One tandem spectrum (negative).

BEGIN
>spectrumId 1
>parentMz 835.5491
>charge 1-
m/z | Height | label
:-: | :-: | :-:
301.2171 | 100 | C20H29O2-
255.2331 | 49 | C16H31O2-
302.2211 | 16 | 
537.3093 | 11 | 
256.2361 | 8 | 
775.5343 | 6 | 
491.3217 | 5 | 
END
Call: Tentative composition C47H80O10P-. Retention 11.1 min.

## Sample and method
Organism or sample type: Asparagopsis taxiformis
MS platform: Bruker timsTOF
Sample: sampling year: 2021; time: Summer; material: gametophyte thalli; month: 8; sample source: sample; fractiontype: I'
Study: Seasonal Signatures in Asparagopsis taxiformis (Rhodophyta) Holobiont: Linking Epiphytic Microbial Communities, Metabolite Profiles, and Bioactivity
